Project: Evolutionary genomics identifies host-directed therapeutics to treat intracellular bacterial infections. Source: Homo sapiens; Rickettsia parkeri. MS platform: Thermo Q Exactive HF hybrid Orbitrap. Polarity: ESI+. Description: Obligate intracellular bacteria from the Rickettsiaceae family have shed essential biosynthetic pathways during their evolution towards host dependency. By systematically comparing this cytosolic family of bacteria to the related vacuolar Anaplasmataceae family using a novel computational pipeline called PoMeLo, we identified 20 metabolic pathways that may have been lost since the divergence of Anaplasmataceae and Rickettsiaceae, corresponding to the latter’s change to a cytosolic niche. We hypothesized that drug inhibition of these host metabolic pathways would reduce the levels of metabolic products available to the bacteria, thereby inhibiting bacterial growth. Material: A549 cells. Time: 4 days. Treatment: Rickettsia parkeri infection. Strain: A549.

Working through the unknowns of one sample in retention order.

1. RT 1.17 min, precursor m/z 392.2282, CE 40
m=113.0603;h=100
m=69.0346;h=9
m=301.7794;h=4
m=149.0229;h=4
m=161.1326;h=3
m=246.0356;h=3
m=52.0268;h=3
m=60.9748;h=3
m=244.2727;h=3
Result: Tentatively C=C(C)C(=O)OCCOCCOCCOCCOCCOC(=O)C(=C)C or a related isomer (C18H30O8, [M+NH4]+). Estimated probability 0.52.
Structure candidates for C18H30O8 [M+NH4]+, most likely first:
C=C(C)C(=O)OCCOCCOCCOCCOCCOC(=O)C(=C)C 0.37
not listed 0.63

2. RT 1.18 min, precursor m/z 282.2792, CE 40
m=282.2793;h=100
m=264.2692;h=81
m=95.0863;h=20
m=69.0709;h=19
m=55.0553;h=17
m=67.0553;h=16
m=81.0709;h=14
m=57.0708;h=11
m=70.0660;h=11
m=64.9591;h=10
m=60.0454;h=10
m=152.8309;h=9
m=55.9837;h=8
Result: Neutral losses: H2O to 264.2692. Fragments with one fitting formula: 95.0863 C7H11+, 81.0709 C6H9+, 69.0709 C5H9+.

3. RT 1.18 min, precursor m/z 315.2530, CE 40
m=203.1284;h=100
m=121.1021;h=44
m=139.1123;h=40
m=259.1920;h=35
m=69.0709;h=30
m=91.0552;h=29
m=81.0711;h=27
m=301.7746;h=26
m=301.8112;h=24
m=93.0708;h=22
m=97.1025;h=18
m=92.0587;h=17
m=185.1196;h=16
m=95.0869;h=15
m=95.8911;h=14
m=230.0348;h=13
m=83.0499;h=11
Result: Neutral losses: C4H8 to 259.1920. Tentatively Dibutyl sebacate, CCCCOC(=O)CCCCCCCCC(=O)OCCCC (C18H34O4, [M+H]+). Estimated probability 0.66.
Structure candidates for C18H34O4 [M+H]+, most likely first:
Dibutyl sebacate, CCCCOC(=O)CCCCCCCCC(=O)OCCCC 0.66
1-O-butyl 10-O-(2-methylpropyl) decanedioate, CCCCOC(=O)CCCCCCCCC(=O)OCC(C)C 0.04
not listed 0.30

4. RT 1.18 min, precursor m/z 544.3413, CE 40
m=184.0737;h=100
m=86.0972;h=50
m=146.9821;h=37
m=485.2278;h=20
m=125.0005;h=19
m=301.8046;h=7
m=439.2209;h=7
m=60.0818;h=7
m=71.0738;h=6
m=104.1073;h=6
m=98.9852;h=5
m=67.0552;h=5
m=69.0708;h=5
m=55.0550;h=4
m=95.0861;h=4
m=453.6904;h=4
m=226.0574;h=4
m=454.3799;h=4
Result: Probably LPC 20:4, C28H50NO7P, as [M+H]+. Estimated probability 0.74. The spectrum may be mixed.

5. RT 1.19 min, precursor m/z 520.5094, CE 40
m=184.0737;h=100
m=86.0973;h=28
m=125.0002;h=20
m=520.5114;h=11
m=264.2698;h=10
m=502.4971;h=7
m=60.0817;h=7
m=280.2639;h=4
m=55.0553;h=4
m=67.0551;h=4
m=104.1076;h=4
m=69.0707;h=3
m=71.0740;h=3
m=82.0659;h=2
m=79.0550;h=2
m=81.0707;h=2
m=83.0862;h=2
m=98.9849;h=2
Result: Fragments with one fitting formula: 86.0973 C5H12N+, 60.0817 C3H10N+. The spectrum may be mixed.

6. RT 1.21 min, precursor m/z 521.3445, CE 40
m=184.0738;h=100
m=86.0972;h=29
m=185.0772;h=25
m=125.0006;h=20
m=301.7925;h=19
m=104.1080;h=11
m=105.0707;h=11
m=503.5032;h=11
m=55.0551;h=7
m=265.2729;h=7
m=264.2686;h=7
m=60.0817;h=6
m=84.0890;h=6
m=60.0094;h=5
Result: Probably LPC 18:2, C26H51NO7P, as [M]+. What was isolated is the M+1 isotope of that ion. Estimated probability 0.77.

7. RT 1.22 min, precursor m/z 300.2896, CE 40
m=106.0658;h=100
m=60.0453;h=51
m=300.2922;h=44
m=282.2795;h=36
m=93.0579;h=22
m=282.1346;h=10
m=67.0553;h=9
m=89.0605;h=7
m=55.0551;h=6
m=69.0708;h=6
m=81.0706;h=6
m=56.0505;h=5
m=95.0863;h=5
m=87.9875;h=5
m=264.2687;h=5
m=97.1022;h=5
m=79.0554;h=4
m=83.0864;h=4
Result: Likely formula C18H37NO2 ([M+H]+, ion C18H38NO2+). The spectrum may be mixed.

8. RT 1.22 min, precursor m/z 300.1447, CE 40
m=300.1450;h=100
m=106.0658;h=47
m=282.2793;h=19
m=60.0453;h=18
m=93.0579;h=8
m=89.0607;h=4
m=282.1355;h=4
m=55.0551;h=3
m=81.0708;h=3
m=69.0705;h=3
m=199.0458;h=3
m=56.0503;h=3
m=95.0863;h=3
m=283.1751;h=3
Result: Best ion formula, uncertain: C14H22NO6+. This spectrum alone may not be enough to confirm it. Estimated probability 0.78.
Structure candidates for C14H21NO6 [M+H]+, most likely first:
OCC1OC(O)(CNCCc2ccc(O)cc2)C(O)C1O (in silico) 0.05
O=C(CNCCc1ccc(O)cc1)C(O)C(O)C(O)CO (in silico) 0.05
not listed 0.90

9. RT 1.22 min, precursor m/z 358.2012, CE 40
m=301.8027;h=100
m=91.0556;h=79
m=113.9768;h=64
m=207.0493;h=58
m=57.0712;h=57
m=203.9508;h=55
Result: Best ion formula, uncertain: C21H28NO4+. A better scan would help confirm this.

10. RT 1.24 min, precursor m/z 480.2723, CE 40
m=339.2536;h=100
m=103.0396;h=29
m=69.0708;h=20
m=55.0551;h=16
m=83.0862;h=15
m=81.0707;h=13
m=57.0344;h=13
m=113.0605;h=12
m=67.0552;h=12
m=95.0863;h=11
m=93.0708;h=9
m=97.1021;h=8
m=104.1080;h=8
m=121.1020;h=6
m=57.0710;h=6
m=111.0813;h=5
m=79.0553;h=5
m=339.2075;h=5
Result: Ion formula C22H43NO8P+; adduct and structure open. Estimated probability 0.97.

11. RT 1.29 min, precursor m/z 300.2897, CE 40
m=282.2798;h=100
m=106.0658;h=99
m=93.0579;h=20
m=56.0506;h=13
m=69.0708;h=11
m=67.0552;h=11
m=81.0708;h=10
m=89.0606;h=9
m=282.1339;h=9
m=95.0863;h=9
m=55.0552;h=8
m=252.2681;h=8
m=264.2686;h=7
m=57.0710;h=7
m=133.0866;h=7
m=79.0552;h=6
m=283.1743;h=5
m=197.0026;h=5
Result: Neutral losses: H2O to 282.2798. Likely formula C18H37NO2 ([M+H]+, ion C18H38NO2+).

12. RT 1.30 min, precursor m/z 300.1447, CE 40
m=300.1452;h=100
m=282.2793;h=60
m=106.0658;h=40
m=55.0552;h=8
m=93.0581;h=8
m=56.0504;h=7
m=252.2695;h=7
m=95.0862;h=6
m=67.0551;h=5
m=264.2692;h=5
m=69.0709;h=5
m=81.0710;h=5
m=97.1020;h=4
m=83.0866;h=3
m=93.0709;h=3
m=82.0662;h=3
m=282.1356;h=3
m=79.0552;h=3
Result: Fragments with one fitting formula: 106.0658 C7H8N+, 56.0504 C3H6N+, 55.0552 C4H7+. The spectrum may be mixed.

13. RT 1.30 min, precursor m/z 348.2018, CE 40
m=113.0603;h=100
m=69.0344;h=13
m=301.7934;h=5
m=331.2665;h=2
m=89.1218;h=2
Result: Tentatively Tetraethylene glycol dimethacrylate, C=C(C)C(=O)OCCOCCOCCOCCOC(=O)C(=C)C or a related isomer (C16H26O7, [M+NH4]+). Estimated probability 0.51.
Structure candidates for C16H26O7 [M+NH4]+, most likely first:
Tetraethylene glycol dimethacrylate, C=C(C)C(=O)OCCOCCOCCOCCOC(=O)C(=C)C 0.33
C=C(C)C(=O)OCCOCC(OCC)OCCOC(=O)C(=C)C 0.04
not listed 0.63

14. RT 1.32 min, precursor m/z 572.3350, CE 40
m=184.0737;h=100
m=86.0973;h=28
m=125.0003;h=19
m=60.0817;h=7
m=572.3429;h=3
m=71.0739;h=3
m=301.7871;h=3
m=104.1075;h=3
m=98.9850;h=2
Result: Best ion formula, uncertain: C29H51NO8P+.

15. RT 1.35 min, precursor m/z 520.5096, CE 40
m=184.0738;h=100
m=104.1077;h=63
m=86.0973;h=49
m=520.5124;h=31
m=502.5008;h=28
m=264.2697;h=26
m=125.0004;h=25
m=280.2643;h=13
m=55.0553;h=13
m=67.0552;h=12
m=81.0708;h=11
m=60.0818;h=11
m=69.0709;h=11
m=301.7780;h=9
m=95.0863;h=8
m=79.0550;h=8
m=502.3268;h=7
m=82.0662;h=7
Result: Fragments with one fitting formula: 104.1077 C5H14NO+, 86.0973 C5H12N+, 67.0552 C5H7+. Possible markers: 104.1077 (choline). The spectrum may be mixed.

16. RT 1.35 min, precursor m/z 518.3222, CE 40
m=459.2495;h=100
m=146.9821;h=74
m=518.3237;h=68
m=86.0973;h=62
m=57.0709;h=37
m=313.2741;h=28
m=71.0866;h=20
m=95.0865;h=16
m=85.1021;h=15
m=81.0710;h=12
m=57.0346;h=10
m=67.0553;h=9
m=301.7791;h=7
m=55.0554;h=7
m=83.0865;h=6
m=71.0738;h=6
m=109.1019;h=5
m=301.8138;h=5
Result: Probably LPC 16:0, C24H50NO7P, as [M+Na]+. Estimated probability 0.73.

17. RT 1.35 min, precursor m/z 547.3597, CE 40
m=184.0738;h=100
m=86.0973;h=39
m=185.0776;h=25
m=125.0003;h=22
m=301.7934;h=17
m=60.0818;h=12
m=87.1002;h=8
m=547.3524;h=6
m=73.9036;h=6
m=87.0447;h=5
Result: Tentatively the lipid PC 20:1 (C28H54NO8P, [M+H-H2O]+). What was isolated is the M+1 isotope of that ion. Estimated probability 0.67.

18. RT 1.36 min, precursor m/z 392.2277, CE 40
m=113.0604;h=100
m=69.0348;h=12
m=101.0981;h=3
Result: Best ion formula, uncertain: C18H34NO8+. Estimated probability 0.90. The spectrum may be mixed.
Structure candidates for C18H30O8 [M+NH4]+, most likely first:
C=C(C)C(=O)OCCOCCOCCOCCOCCOC(=O)C(=C)C 0.38
C=C(C)C(=O)OCCOC(C)OCCOC(C)OCCOC(=O)C(=C)C 0.03
not listed 0.59

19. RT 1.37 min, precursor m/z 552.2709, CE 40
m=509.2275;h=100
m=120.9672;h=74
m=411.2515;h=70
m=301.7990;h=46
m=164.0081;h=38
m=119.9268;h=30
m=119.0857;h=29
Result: Ion formula C26H44NNaO8P+; adduct and structure open. This ion alone may not settle the call.

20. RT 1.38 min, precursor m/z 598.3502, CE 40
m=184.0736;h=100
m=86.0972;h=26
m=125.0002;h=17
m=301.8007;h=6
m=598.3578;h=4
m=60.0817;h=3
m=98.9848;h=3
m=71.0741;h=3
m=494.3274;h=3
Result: Best ion formula, uncertain: C31H53NO8P+. Estimated probability 0.75.

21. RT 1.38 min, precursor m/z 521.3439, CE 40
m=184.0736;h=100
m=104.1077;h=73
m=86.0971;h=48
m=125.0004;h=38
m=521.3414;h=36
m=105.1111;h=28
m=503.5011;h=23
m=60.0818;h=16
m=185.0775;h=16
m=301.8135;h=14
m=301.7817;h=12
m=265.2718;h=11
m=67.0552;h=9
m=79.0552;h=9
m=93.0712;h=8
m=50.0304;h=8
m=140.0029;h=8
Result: Best ion formula, uncertain: C26H51NO7P+. What was isolated is the M+1 isotope of that ion. Estimated probability 0.80.

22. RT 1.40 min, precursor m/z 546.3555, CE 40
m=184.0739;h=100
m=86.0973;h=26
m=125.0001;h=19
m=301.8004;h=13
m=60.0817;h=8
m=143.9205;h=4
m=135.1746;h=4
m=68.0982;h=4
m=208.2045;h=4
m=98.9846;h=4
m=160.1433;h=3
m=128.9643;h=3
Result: Likely formula C28H52NO7P ([M+H]+, ion C28H53NO7P+). Estimated probability 0.73.

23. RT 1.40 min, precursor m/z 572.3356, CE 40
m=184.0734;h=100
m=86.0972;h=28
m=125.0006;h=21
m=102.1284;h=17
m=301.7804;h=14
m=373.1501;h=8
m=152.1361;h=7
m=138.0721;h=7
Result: Best ion formula, uncertain: C29H51NO8P+.

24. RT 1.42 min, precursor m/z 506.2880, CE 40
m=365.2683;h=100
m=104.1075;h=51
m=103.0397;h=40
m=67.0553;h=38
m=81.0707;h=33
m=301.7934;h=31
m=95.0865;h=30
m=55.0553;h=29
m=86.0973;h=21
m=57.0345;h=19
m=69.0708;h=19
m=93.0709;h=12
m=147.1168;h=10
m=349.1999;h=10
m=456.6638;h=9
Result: Best ion formula, uncertain: C24H45NO8P+. Class: Glycerophospholipids. Estimated probability 0.90.

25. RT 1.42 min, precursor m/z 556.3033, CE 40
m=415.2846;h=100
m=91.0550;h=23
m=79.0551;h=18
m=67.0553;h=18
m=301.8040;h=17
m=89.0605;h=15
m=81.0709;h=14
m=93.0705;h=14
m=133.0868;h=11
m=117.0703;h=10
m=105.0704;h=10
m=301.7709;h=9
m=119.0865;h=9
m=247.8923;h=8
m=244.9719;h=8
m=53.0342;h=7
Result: Ion formula C28H47NO8P+; adduct and structure open. Estimated probability 0.91.
